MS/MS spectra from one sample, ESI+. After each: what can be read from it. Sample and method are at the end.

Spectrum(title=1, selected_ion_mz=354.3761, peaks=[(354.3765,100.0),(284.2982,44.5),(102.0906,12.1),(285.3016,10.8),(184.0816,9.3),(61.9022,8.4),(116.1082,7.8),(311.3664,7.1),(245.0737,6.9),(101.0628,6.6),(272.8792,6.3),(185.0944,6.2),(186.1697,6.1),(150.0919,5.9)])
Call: Tentatively amylamine-C18:0, CCCCCCCCCCCCCCCCCC(=O)NCCCCC or a related isomer (C23H47NO, [M+H]+). Retention 571 s.

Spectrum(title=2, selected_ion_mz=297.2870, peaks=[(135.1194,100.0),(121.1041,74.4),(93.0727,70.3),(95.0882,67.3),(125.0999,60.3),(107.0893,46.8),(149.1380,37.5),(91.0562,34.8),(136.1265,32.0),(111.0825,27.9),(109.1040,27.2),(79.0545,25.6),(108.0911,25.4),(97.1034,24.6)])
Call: No annotation. Retention 563 s.

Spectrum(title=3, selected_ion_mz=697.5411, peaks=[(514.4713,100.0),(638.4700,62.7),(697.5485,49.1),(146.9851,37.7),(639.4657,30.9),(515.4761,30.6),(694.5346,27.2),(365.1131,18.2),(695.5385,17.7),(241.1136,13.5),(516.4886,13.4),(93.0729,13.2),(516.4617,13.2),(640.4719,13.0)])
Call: Mass differences fit C3H9N to 638.4700. Retention 557 s.

Spectrum(title=4, selected_ion_mz=517.3412, peaks=[(363.1711,100.0,"C20H28O4P+"),(307.1087,61.4,"C16H20O4P+"),(251.0460,58.2,"C12H12O4P+"),(419.2350,28.9,"C24H36O4P+"),(268.1484,18.0),(364.1716,14.9),(475.2974,13.9,"C28H44O4P+"),(515.3005,13.9),(111.0533,13.0),(130.1261,12.2),(313.1156,12.2),(166.0119,12.0),(113.0587,10.9),(96.0864,10.4)])
Call: Ion C31H50O4P+, likely [M+H]+ of C31H49O4P; structure open. Likely class: Organic phosphoric acids and derivatives. A better scan would help confirm this. Retention 580 s.
Candidates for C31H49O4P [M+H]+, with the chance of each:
CC(C)OP(=O)(Oc1ccc(C(C)(C)C)cc1C(C)(C)C)Oc1ccc(C(C)(C)C)cc1C(C)(C)C (in silico) 11%
CCCOP(=O)(Oc1ccc(C(C)(C)C)cc1C(C)(C)C)Oc1ccc(C(C)(C)C)cc1C(C)(C)C (in silico) 5%
something else 84%

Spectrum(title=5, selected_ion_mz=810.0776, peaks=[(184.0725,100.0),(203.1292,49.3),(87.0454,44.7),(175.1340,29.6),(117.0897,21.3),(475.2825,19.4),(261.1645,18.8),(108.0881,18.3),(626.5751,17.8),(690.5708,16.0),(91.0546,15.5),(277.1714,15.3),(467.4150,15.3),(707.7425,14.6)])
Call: Small ions: 91.0546 C7H7+, 87.0454 C4H7O2+. Possible markers: 91.0546 (benzyl or tropylium). Retention 592 s.

Spectrum(title=6, selected_ion_mz=586.4368, peaks=[(474.3111,100.0,"C28H45NO3P+"),(530.3748,44.7,"C32H53NO3P+"),(418.2484,44.6,"C24H37NO3P+"),(475.3132,31.6),(586.4346,25.0,"precursor"),(531.3754,17.9),(362.1849,13.0),(476.3130,9.9),(419.2500,9.4),(532.3816,8.7),(306.1257,8.1),(250.0612,8.0,"C12H13NO3P+"),(363.1870,7.2),(282.1678,4.6)])
Call: Ion C36H61NO3P+, likely [M+H]+ of C36H60NO3P; structure open. Likely class: Benzene and substituted derivatives. Retention 627 s.
Candidates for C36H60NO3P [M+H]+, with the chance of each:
CCCCN(CCCC)P(=O)(Oc1ccc(C(C)(C)C)cc1C(C)(C)C)Oc1ccc(C(C)(C)C)cc1C(C)(C)C (in silico) 11%
CC(C)(C)c1cc(C(C)(C)C)c(OP(N)(=O)Oc2c(C(C)(C)C)cc(C(C)(C)C)cc2C(C)(C)C)c(C(C)(C)C)c1 (in silico) 3%
something else 86%

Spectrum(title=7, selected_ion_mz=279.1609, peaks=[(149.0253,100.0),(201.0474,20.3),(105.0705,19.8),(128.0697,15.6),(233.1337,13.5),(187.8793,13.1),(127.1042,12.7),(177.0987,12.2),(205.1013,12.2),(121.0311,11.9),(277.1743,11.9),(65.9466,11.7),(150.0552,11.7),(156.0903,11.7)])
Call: Ion formula probably C16H23O4+. Some main peaks are unassigned, so the spectrum may be mixed. Retention 530 s.

Spectrum(title=8, selected_ion_mz=537.5311, peaks=[(282.2772,100.0,"C18H36NO+"),(299.3040,31.1,"C18H39N2O+"),(283.2811,21.9),(281.2934,10.6,"C18H37N2+"),(535.3206,10.1),(300.3073,8.7),(537.5278,4.6),(210.0155,4.0),(311.2864,3.6),(163.9888,3.4),(253.2760,3.2),(169.8390,3.1),(311.3228,3.1),(450.1526,3.1)])
Call: Likely N-[2-(hexadecanoylamino)ethyl]hexadecanamide, CCCCCCCCCCCCCCCC(=O)NCCNC(=O)CCCCCCCCCCCCCCC or a close isomer (C34H68N2O2, [M+H]+). Retention 674 s.
Candidates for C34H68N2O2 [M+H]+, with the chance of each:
N-[2-(hexadecanoylamino)ethyl]hexadecanamide, CCCCCCCCCCCCCCCC(=O)NCCNC(=O)CCCCCCCCCCCCCCC 71%
something else 29%

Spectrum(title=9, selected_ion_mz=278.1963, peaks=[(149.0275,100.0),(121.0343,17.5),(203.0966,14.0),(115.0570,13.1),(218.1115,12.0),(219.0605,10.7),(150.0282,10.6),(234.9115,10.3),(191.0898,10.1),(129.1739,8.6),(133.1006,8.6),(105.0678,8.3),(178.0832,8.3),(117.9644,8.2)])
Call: Ranked ion formulas (unconfirmed): C17H28NS+ (score 0.25, explains 42%). Retention 557 s.

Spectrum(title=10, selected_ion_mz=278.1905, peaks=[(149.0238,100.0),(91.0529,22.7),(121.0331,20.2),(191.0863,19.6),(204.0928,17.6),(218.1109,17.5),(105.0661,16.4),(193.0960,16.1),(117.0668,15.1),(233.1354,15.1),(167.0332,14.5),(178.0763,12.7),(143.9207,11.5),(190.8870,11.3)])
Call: Ion formula C20H24N+; adduct and structure open. Some main peaks are unassigned, so the spectrum may be mixed. Retention 591 s.

Spectrum(title=11, selected_ion_mz=680.4771, peaks=[(551.3259,100.0,"C34H48O4P+"),(495.2637,97.3,"C30H40O4P+"),(607.3884,75.6,"C38H56O4P+"),(663.4520,43.3,"C42H64O4P+"),(552.3301,42.7),(608.3915,37.3),(496.2682,26.7),(439.2021,24.5,"C26H32O4P+"),(664.4539,23.5,"C41H63NO4P+"),(553.3300,9.8),(609.3955,8.3),(440.2031,7.5),(665.4558,6.7),(497.2675,4.9)])
Call: Ion formula probably C42H67NO4P+. Retention 656 s.

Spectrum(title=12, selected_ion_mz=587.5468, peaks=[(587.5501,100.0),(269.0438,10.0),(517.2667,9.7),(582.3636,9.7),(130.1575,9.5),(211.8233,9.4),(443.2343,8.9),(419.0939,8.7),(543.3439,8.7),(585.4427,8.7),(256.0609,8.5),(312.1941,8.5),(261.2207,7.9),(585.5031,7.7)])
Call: Ion formula C36H72N2NaO2+; adduct and structure open. This ion alone may not settle the call. Retention 737 s.

Spectrum(title=13, selected_ion_mz=401.3458, peaks=[(401.3449,100.0,"precursor"),(175.1139,59.9,"C12H15O+"),(159.1194,30.3),(383.3353,27.7,"C27H43O+"),(157.1021,24.8,"C12H13+"),(121.1027,22.8,"C9H13+"),(133.1028,21.1,"C10H13+"),(365.3248,21.0,"C27H41+"),(109.1011,20.3,"C8H13+"),(93.0694,17.3,"C7H9+"),(341.2880,16.9,"C24H37O+"),(163.1123,16.6,"C11H15O+"),(176.1193,16.4),(303.2732,15.8)])
Call: Ion formula C27H45O2+; adduct and structure open. A better scan would help confirm this. Retention 534 s.
Candidates, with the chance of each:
7-Oxocholesterol, CC(C)CCCC(C)C1CCC2C3C(=O)C=C4CC(O)CCC4(C)C3CCC12C as [M+H]+ 9%
alfacalcidol, C=C1C(=CC=C2CCCC3(C)C2CCC3C(C)CCCC(C)C)CC(O)CC1O as [M+H]+ 6%
7alpha,25-dihydroxycholesterol, CC(CCCC(C)(C)O)C1CCC2C3C(O)C=C4CC(O)CCC4(C)C3CCC12C as [M+H-H2O]+ 6%
something else 79%

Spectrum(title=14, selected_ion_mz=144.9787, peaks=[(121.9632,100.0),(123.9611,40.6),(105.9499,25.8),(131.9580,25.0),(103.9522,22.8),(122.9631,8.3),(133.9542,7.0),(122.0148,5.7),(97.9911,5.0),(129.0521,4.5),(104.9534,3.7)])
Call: Likely inorganic or metal-containing ion. Retention 840 s.

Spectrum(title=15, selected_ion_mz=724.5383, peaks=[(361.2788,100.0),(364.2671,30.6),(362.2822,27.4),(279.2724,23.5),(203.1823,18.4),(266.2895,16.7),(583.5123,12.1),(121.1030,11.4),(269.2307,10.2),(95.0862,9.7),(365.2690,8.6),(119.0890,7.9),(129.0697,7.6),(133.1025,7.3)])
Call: Small ions: 121.1030 C9H13+, 95.0862 C7H11+. Retention 543 s.

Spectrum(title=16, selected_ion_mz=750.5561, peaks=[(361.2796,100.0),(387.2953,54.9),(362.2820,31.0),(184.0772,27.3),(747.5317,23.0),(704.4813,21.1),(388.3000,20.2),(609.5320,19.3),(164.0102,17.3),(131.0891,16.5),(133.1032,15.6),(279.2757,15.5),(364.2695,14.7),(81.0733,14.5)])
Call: Mass differences fit C2H8NO4P to 609.5320. Retention 552 s.

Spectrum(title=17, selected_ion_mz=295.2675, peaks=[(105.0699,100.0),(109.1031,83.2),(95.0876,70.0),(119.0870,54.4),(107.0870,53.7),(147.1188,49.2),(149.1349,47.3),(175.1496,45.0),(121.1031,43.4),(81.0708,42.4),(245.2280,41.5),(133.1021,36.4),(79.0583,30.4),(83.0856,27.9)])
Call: Small ions: 107.0870 C8H11+, 83.0856 C6H11+, 81.0708 C6H9+. Retention 540 s.

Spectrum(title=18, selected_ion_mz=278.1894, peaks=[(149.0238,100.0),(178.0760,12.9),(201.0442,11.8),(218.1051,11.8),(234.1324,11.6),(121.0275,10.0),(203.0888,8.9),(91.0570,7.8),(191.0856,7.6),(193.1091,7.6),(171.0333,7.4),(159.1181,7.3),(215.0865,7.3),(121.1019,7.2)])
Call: Ion formula probably C20H24N+. A better scan would help confirm this. Some main peaks are unassigned, so the spectrum may be mixed. Retention 621 s.

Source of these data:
Organism: Homo sapiens
Acquired on: maXis
Method: RPLC positive mode, maXis impact HD
Material: breast milk
Project: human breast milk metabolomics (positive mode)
Keywords: breast milk, prenatal, drugs
